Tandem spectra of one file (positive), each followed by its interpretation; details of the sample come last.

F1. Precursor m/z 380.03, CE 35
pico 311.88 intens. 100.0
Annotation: Likely inorganic or metal-containing ion. A better scan would help confirm this. It comes off at 7.5 min.

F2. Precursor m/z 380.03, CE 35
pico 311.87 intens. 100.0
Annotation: Likely inorganic or metal-containing ion. A better scan would help confirm this. It comes off at 7.5 min.

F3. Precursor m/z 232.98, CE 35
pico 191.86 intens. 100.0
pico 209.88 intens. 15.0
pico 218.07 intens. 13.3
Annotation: Likely inorganic or metal-containing ion. A better scan would help confirm this. It comes off at 8.1 min.

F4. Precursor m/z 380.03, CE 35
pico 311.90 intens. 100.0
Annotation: Likely inorganic or metal-containing ion. A better scan would help confirm this. It comes off at 8.2 min.

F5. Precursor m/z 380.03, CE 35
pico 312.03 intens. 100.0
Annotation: Likely inorganic or metal-containing ion. A better scan would help confirm this. It comes off at 8.2 min.

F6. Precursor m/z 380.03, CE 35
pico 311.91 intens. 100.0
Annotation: Likely inorganic or metal-containing ion. A better scan would help confirm this. It comes off at 8.2 min.

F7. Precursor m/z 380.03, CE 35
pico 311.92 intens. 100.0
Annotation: Likely inorganic or metal-containing ion. A better scan would help confirm this. It comes off at 8.3 min.

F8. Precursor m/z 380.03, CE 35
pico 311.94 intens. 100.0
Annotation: Likely inorganic or metal-containing ion. A better scan would help confirm this. It comes off at 8.3 min.

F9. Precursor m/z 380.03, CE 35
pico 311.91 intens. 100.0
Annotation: Likely inorganic or metal-containing ion. A better scan would help confirm this. It comes off at 8.4 min.

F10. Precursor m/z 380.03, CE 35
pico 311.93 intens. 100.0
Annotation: Likely inorganic or metal-containing ion. A better scan would help confirm this. It comes off at 8.4 min.

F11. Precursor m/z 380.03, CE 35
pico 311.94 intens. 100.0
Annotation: Likely inorganic or metal-containing ion. A better scan would help confirm this. It comes off at 8.5 min.

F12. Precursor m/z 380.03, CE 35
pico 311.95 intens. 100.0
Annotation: Likely inorganic or metal-containing ion. A better scan would help confirm this. It comes off at 8.6 min.

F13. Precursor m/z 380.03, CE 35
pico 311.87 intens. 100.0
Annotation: Likely inorganic or metal-containing ion. A better scan would help confirm this. It comes off at 8.6 min.

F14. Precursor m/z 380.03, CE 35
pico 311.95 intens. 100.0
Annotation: Likely inorganic or metal-containing ion. A better scan would help confirm this. It comes off at 8.6 min.

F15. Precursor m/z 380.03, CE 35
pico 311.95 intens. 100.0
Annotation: Likely inorganic or metal-containing ion. A better scan would help confirm this. It comes off at 8.7 min.

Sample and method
Acquired on: LTQ-FT (Thermo Fisher Scientific)
Run details: blank or medium control
Title: Comaparaive metabolite analysis of three Allium species
Accession: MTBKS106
